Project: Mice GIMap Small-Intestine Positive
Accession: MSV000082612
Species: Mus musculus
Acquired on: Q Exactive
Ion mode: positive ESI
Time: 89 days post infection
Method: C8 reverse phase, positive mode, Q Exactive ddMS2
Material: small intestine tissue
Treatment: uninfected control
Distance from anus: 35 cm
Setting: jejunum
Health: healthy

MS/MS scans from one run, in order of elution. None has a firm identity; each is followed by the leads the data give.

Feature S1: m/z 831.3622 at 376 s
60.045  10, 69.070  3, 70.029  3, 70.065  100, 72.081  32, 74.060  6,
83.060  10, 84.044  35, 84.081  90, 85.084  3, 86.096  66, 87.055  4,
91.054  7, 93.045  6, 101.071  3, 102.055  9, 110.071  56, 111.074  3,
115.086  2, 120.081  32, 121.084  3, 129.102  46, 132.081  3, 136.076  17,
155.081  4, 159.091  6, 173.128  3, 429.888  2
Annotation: Low-mass fragments fit 159.091 C10H11N2+, 136.076 C8H10NO+, 129.102 C6H13N2O+, 120.081 C8H10N+, 110.071 C5H8N3+, 102.055 C4H8NO2+, 93.045 C5H5N2+, 91.054 C7H7+, 86.096 C5H12N+, 84.081 C5H10N+, 84.044 C4H6NO+, 83.060 C4H7N2+, 74.060 C3H8NO+, 72.081 C4H10N+, 70.065 C4H8N+, 60.045 C2H6NO+. Formula: undetermined. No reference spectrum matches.

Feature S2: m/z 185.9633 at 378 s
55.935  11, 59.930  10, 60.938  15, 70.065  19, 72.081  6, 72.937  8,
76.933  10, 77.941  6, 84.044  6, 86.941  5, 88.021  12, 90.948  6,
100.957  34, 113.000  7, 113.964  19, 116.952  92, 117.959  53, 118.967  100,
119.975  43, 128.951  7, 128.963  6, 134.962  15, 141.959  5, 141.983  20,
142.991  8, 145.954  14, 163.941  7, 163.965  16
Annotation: Likely inorganic or metal-containing ion.

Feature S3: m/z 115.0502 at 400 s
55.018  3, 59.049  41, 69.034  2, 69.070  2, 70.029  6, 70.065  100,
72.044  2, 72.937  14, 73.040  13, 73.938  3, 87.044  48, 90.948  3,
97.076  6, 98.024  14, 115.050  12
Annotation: C4H7N2O2+; most likely C4H6N2O2 as [M+H]+. No structure assigned.

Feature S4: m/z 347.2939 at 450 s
55.055  7 C4H7+, 67.054  33 C5H7+, 69.070  8 C5H9+, 79.054  28 C6H7+, 81.070  59 C6H9+, 83.086  7 C6H11+,
91.054  10 C7H7+, 93.070  60 C7H9+, 95.085  38 C7H11+, 105.070  15 C8H9+, 107.085  25 C8H11+, 109.101  8 C8H13+,
113.060  90 C6H9O2+, 119.086  7 C9H11+, 119.894  5, 121.101  45 C9H13+, 131.086  8 C10H11+, 133.101  7 C10H13+,
135.117  13 C10H15+, 145.101  8 C11H13+, 147.116  7 C11H15+, 149.133  12 C11H17+ (loss of C12H22O2), 159.159  6, 191.179  6 C14H23+ (loss of C9H16O2),
329.207  6, 347.293  100 C23H39O2+ (precursor)
Annotation: A weak lead: FA 22:4 methyl ester, C23H38O2, [M+H]+.
